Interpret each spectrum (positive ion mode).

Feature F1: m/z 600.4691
57.0709/0.03;78.0840/0.03;87.0448/0.05 [C4H7O2+];89.0603/1.00 [C4H9O2+];133.0861/0.64 [C6H13O3+];177.1124/0.20 [C8H17O4+];285.9072/0.03;415.2578/0.18
Assignment: Likely Polidocanol, CCCCCCCCCCCCOCCOCCOCCOCCOCCOCCOCCOCCOCCO or a close isomer (C30H62O10, [M+NH4]+). Class: Organooxygen compounds. (p = 0.87). Retention time: 5.8 min.
Structure candidates for C30H62O10 [M+NH4]+, most likely first: Polidocanol, CCCCCCCCCCCCOCCOCCOCCOCCOCCOCCOCCOCCOCCO, p=0.87; other, p=0.13

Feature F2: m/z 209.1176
51.0055/0.01;57.0707/0.08 [C4H9+];85.0654/0.02 [C5H9O+];101.0982/0.02;117.9600/0.14;121.0287/0.03 [C7H5O2+];135.0442/0.15 [C8H7O2+];135.0808/0.02;135.9704/0.04;139.0390/0.29 [C7H7O3+];150.0660/0.18;153.0548/0.46 [C8H9O3+];185.9971/0.03;191.1063/0.02 [C12H15O2+];200.9887/0.02;203.9369/0.02;209.1173/1.00 [C12H17O3+ (precursor)]
Assignment: Ion C12H17O3+, likely [M+H]+ of C12H16O3; structure open. (p = 0.70). Retention time: 4.5 min.

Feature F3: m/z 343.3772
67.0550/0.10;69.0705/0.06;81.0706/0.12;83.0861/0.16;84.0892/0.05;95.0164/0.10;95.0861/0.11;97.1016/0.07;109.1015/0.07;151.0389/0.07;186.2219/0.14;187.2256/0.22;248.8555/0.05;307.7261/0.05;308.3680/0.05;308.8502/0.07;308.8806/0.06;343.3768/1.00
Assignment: By mass alone: 109.1015 C8H13+, 97.1016 C7H13+, 95.0861 C7H11+, 83.0861 C6H11+, 81.0706 C6H9+, 69.0705 C5H9+, 67.0550 C5H7+. Retention time: 5.1 min.

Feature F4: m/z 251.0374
109.0289/0.20 [C6H5O2+];111.0445/0.21 [C6H7O2+];121.0398/0.27;156.9956/1.00 [C6H5O3S+ (piece *S(=O)(=O)c1ccc(O)cc1)];164.2136/0.05;190.1635/0.05;251.0371/0.66 [C12H11O4S+ (precursor)]
Assignment: [M+H]+ of C12H10O4S, probably Bisphenol S, O=S(=O)(c1ccc(O)cc1)c1ccc(O)cc1. Class: Benzene and substituted derivatives. (p = 0.78). Retention time: 3.0 min.
Structure candidates for C12H10O4S [M+H]+, most likely first: Bisphenol S, O=S(=O)(c1ccc(O)cc1)c1ccc(O)cc1, p=0.78; other, p=0.22

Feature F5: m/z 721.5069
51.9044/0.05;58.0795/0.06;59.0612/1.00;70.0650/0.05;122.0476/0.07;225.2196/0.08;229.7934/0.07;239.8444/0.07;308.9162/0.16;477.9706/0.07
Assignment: By mass alone: 70.0650 C4H8N+, 59.0612 C2H7N2+. Retention time: 8.5 min.

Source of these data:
Sample origin: Homo sapiens
Mass spectrometer: Q Exactive
Time: visit T1
Material: blood plasma
Method: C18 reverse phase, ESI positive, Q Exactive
Extract: methanol-water (1:1)
Clinical group: rheumatoid arthritis
Treatment: anti-inflammatory diet
Title: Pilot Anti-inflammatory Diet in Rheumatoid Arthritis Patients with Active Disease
